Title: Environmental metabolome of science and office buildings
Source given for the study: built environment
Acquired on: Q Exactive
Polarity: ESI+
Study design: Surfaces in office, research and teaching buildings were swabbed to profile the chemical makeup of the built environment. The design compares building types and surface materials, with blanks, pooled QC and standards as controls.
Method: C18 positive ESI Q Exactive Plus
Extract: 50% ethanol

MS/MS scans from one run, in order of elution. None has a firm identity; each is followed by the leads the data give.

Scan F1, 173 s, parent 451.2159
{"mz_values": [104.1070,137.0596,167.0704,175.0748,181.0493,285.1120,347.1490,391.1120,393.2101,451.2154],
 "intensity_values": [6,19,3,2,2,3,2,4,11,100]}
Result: Ion C18H36NaO11+, likely [M+Na]+ of C18H36O11; structure open. Confidence 0.85.
Peak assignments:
  137.0596 C8H9O2+
  167.0704 C9H11O3+
  175.0748 C11H11O2+
  181.0493 C9H9O4+
  451.2154 precursor

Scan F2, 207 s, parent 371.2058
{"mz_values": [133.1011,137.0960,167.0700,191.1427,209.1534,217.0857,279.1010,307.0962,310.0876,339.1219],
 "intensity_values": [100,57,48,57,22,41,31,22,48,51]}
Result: Ion formula probably C19H31O7+. Confidence 0.80.
Peak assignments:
  133.1011 C10H13+
  137.0960 C9H13O+
  167.0700 C9H11O3+
  191.1427 C13H19O+
  209.1534 C13H21O2+

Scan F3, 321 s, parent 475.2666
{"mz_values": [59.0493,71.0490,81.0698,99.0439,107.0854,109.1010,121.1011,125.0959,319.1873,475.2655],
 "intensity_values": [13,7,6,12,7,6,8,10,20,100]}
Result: Formula candidates: C25H40NaO7+ (score 0.19, explains 96%). Fragments with one fitting formula: 109.1010 C8H13+, 107.0854 C8H11+, 99.0439 C5H7O2+, 81.0698 C6H9+, 71.0490 C4H7O+, 59.0493 C3H7O+.

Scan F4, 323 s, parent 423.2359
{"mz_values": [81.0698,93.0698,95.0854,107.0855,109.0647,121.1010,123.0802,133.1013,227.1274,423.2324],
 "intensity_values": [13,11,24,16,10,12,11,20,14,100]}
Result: Ion formula probably C21H36NaO7+. A better scan would help confirm this. Confidence 0.70.
Peak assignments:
  81.0698 C6H9+
  93.0698 C7H9+
  95.0854 C7H11+
  107.0855 C8H11+
  109.0647 C7H9O+
  123.0802 C8H11O+
  133.1013 C10H13+
  227.1274 C12H19O4+
  423.2324 precursor

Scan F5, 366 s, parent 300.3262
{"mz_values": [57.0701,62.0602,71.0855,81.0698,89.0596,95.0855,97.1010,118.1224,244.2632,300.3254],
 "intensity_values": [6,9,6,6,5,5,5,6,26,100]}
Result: Ion formula probably C19H42NO+. A better scan would help confirm this. Confidence 0.82.
Peak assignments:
  57.0701 C4H9+
  62.0602 C2H8NO+
  71.0855 C5H11+
  81.0698 C6H9+
  95.0855 C7H11+
  97.1010 C7H13+
  118.1224 C6H16NO+
  244.2632 C15H34NO+
  300.3254 precursor

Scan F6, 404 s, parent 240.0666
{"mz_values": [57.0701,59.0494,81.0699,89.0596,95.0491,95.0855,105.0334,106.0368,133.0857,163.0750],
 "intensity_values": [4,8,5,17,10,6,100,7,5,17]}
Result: Fragments with one fitting formula: 89.0596 C4H9O2+, 59.0494 C3H7O+.

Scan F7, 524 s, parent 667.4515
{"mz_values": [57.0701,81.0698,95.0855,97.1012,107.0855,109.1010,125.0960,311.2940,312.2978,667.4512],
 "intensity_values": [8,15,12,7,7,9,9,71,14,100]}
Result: Formula candidates: C36H63N2O9+ (score 0.46, explains 89%); C34H68O10P+ (score 0.40, explains 94%); C39H64NaO7+ (score 0.12, explains 94%). Fragments with one fitting formula: 109.1010 C8H13+, 107.0855 C8H11+, 97.1012 C7H13+, 95.0855 C7H11+, 81.0698 C6H9+, 57.0701 C4H9+.

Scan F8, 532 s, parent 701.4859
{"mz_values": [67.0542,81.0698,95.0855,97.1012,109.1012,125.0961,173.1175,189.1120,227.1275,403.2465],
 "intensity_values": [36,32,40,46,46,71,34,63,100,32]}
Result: Formula candidates: C37H70N2O8P+ (score 0.75, explains 96%). The first would be C37H69N2O8P as [M+H]+. If C37H70N2O8P+: assigned ions: 403.2465 C17H40O8P+, 227.1275 C12H19O4+, 189.1120 C9H17O4+, 173.1175 C9H17O3+, 109.1012 C8H13+, 97.1012 C7H13+, 95.0855 C7H11+, 81.0698 C6H9+, 67.0542 C5H7+.
